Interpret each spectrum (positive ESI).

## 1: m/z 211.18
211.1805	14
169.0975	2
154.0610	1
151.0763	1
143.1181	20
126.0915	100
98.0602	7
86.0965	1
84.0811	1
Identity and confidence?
Low-mass fragments fit 143.1181 C7H15N2O+, 126.0915 C7H12NO+, 98.0602 C5H8NO+. Retention 2.7 min.

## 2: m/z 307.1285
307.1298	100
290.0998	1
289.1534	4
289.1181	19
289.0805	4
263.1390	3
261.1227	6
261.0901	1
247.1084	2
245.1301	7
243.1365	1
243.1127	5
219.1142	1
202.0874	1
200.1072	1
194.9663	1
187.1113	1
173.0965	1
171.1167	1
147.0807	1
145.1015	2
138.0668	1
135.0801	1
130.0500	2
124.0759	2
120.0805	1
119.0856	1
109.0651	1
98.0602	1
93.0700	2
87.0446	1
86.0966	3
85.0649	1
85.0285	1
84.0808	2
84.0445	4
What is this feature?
Low-mass fragments fit 171.1167 C13H15+, 145.1015 C11H13+, 130.0500 C5H8NO3+, 124.0759 C7H10NO+, 120.0805 C8H10N+, 119.0856 C9H11+, 109.0651 C7H9O+, 98.0602 C5H8NO+, 93.0700 C7H9+, 87.0446 C4H7O2+, 86.0966 C5H12N+, 85.0649 C5H9O+, 85.0285 C4H5O2+, 84.0808 C5H10N+, 84.0445 C4H6NO+. Commonly read as 86.0966 (leucine or isoleucine immonium), 84.0445 (glutamate or glutamine fragment), though other structures fit. Retention 2.1 min.

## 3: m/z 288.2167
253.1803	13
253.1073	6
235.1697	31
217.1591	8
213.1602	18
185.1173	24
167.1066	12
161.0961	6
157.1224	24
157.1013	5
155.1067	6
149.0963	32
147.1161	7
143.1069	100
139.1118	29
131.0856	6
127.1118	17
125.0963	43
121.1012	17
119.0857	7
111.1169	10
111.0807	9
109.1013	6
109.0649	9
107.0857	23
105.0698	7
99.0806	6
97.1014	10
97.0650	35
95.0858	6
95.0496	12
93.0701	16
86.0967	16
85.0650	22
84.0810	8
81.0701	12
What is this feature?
Low-mass fragments fit 157.1224 C9H17O2+, 155.1067 C9H15O2+, 143.1069 C8H15O2+, 139.1118 C9H15O+, 127.1118 C8H15O+, 125.0963 C8H13O+, 111.1169 C8H15+, 111.0807 C7H11O+, 109.1013 C8H13+, 99.0806 C6H11O+, 97.1014 C7H13+, 97.0650 C6H9O+, 95.0858 C7H11+, 86.0967 C5H12N+, 85.0650 C5H9O+, 84.0810 C5H10N+, 81.0701 C6H9+. Commonly read as 86.0967 (leucine or isoleucine immonium), though other structures fit. Retention 2.9 min.

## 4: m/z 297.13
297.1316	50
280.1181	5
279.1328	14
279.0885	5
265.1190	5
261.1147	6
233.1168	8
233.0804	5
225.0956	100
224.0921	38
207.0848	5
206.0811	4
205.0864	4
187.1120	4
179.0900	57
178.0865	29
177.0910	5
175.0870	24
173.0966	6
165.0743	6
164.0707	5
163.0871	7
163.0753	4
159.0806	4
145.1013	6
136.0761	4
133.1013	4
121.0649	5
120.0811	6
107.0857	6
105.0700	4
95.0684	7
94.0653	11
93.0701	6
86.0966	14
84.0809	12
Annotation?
Low-mass fragments fit 145.1013 C11H13+, 107.0857 C8H11+, 94.0653 C6H8N+, 93.0701 C7H9+, 86.0966 C5H12N+, 84.0809 C5H10N+. Retention 3.6 min.

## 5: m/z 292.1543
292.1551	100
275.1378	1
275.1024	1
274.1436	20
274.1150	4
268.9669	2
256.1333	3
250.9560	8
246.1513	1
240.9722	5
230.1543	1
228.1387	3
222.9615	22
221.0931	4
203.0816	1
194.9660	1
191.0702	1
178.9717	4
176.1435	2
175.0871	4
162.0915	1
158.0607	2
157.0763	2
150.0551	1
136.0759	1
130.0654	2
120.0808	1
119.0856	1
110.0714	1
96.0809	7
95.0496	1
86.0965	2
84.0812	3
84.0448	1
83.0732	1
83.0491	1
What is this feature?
Low-mass fragments fit 157.0763 C10H9N2+, 130.0654 C9H8N+, 119.0856 C9H11+, 96.0809 C6H10N+, 86.0965 C5H12N+, 84.0812 C5H10N+. Retention 2.1 min.

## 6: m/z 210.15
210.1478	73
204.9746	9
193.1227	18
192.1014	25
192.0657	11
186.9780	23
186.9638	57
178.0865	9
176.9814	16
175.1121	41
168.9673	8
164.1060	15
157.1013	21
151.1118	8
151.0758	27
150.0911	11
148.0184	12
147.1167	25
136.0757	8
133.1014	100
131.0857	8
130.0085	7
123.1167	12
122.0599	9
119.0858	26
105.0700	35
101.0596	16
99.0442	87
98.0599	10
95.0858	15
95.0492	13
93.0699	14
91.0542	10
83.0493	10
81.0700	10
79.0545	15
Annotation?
Low-mass fragments fit 151.1118 C10H15O+, 151.0758 C9H11O2+, 147.1167 C11H15+, 136.0757 C8H10NO+, 133.1014 C10H13+, 123.1167 C9H15+, 122.0599 C7H8NO+, 119.0858 C9H11+, 105.0700 C8H9+, 101.0596 C5H9O2+, 99.0442 C5H7O2+, 98.0599 C5H8NO+, 95.0858 C7H11+, 95.0492 C6H7O+, 93.0699 C7H9+, 91.0542 C7H7+, 83.0493 C5H7O+, 81.0700 C6H9+, 79.0545 C6H7+. Retention 3.6 min.

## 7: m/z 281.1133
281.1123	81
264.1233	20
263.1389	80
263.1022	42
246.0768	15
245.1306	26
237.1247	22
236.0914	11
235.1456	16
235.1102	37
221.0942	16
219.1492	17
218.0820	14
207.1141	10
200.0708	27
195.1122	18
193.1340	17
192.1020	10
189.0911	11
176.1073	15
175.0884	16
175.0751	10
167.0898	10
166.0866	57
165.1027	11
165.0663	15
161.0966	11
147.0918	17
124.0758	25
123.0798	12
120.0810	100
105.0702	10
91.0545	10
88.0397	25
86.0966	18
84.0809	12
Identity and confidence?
Low-mass fragments fit 165.1027 C9H13N2O+, 147.0918 C9H11N2+, 124.0758 C7H10NO+, 120.0810 C8H10N+, 105.0702 C8H9+, 91.0545 C7H7+, 88.0397 C3H6NO2+, 86.0966 C5H12N+, 84.0809 C5H10N+. Commonly read as 120.0810 (phenylalanine immonium), 86.0966 (leucine or isoleucine immonium), though other structures fit. Retention 2.6 min.

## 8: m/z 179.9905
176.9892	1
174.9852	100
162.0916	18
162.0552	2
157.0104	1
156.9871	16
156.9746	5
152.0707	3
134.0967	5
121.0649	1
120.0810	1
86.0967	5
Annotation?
Unassigned. Retention 1.3 min.

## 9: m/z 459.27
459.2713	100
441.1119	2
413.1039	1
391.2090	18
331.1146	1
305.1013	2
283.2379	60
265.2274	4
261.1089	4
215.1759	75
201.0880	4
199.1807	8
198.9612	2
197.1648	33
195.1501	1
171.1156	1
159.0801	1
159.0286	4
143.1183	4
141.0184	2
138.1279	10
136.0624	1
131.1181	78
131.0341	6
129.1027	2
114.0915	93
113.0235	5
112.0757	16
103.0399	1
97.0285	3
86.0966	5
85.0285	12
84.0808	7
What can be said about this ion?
Low-mass fragments fit 138.1279 C9H16N+, 131.1181 C6H15N2O+, 131.0341 C5H7O4+, 114.0915 C6H12NO+, 113.0235 C5H5O3+, 112.0757 C6H10NO+, 86.0966 C5H12N+, 85.0285 C4H5O2+, 84.0808 C5H10N+. Retention 3.0 min.

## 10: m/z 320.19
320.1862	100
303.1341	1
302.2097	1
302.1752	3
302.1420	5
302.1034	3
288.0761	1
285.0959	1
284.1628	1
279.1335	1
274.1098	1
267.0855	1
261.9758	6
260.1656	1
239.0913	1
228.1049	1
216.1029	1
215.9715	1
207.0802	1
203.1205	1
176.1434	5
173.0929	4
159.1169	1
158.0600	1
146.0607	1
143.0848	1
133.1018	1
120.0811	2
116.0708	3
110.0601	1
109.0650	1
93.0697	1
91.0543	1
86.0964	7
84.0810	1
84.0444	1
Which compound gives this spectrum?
Low-mass fragments fit 159.1169 C12H15+, 133.1018 C10H13+, 120.0811 C8H10N+, 116.0708 C5H10NO2+, 110.0601 C6H8NO+, 109.0650 C7H9O+, 93.0697 C7H9+, 91.0543 C7H7+, 86.0964 C5H12N+, 84.0810 C5H10N+, 84.0444 C4H6NO+. Commonly read as 120.0811 (phenylalanine immonium), 86.0964 (leucine or isoleucine immonium), 84.0810 (lysine or pipecolate immonium), though other structures fit. Retention 3.2 min.

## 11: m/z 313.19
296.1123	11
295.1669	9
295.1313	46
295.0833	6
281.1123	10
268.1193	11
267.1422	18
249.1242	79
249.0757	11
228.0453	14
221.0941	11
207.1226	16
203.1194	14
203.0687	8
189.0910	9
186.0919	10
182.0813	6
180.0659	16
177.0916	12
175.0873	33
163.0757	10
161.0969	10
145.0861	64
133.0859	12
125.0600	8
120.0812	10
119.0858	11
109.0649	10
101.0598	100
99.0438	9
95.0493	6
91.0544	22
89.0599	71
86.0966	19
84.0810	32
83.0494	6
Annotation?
Low-mass fragments fit 133.0859 C6H13O3+, 125.0600 C7H9O2+, 120.0812 C8H10N+, 119.0858 C9H11+, 109.0649 C7H9O+, 101.0598 C5H9O2+, 95.0493 C6H7O+, 91.0544 C7H7+, 89.0599 C4H9O2+, 86.0966 C5H12N+, 84.0810 C5H10N+, 83.0494 C5H7O+. Commonly read as 91.0544 (benzyl or tropylium), 89.0599 (polyethylene glycol unit), 86.0966 (leucine or isoleucine immonium), though other structures fit. Retention 2.6 min.

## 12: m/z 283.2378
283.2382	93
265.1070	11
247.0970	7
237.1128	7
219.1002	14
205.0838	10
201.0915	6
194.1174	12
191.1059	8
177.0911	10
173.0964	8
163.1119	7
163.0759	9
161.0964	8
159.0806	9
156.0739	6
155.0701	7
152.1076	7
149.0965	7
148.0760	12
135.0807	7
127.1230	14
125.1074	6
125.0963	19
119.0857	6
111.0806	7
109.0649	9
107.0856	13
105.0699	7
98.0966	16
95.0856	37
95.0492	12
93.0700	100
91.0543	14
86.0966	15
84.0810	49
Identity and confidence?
Low-mass fragments fit 152.1076 C9H14NO+, 127.1230 C7H15N2+, 125.1074 C7H13N2+, 125.0963 C8H13O+, 119.0857 C9H11+, 111.0806 C7H11O+, 109.0649 C7H9O+, 107.0856 C8H11+, 105.0699 C8H9+, 98.0966 C6H12N+, 95.0856 C7H11+, 95.0492 C6H7O+, 93.0700 C7H9+, 91.0543 C7H7+, 86.0966 C5H12N+, 84.0810 C5H10N+. Commonly read as 86.0966 (leucine or isoleucine immonium), 84.0810 (lysine or pipecolate immonium), though other structures fit. Retention 3.5 min.

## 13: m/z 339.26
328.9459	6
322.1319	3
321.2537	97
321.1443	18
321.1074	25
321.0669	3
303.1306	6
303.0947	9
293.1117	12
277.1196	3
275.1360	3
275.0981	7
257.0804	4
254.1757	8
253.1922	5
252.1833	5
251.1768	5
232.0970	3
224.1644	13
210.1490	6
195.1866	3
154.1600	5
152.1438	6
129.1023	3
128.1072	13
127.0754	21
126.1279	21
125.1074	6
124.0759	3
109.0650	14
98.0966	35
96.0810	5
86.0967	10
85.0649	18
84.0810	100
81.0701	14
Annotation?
Low-mass fragments fit 152.1438 C10H18N+, 128.1072 C7H14NO+, 127.0754 C7H11O2+, 126.1279 C8H16N+, 125.1074 C7H13N2+, 109.0650 C7H9O+, 98.0966 C6H12N+, 86.0967 C5H12N+, 85.0649 C5H9O+, 84.0810 C5H10N+, 81.0701 C6H9+. Commonly read as 84.0810 (lysine or pipecolate immonium), though other structures fit. Retention 2.2 min.

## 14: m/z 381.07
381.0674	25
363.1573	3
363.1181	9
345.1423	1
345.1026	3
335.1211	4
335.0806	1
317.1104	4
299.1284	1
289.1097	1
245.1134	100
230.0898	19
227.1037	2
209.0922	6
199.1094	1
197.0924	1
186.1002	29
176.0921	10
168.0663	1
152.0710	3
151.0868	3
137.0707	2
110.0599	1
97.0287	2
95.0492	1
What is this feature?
Unassigned. Retention 2.1 min.

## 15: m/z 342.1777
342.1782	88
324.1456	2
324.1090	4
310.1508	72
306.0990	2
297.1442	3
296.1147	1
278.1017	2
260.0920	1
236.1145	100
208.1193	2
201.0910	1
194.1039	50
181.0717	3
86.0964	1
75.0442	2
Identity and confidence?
Not annotated. Retention 2.5 min.

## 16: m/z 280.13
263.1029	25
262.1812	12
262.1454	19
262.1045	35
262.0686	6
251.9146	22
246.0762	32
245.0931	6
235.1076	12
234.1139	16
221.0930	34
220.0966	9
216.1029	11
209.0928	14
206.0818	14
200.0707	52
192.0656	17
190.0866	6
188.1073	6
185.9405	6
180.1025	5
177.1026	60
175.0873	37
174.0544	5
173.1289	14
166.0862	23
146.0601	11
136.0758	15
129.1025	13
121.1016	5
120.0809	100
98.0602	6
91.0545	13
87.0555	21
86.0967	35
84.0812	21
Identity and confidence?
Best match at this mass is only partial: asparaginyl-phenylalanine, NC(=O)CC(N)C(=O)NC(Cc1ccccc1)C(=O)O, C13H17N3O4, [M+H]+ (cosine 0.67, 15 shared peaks). Low-mass fragments fit 136.0758 C8H10NO+, 129.1025 C6H13N2O+, 121.1016 C9H13+, 120.0809 C8H10N+, 98.0602 C5H8NO+, 91.0545 C7H7+, 87.0555 C3H7N2O+, 86.0967 C5H12N+, 84.0812 C5H10N+. Commonly read as 136.0758 (tyrosine immonium), 120.0809 (phenylalanine immonium), 86.0967 (leucine or isoleucine immonium), though other structures fit. Retention 2.4 min.

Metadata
Source given for the study: Pseudonitzschia
MS platform: Q-Exactive
This injection: setting: coastal seawater site; extract: unfiltered; material: coastal seawater dissolved organic matter
Study: Pseudonitzschia Metabolomes
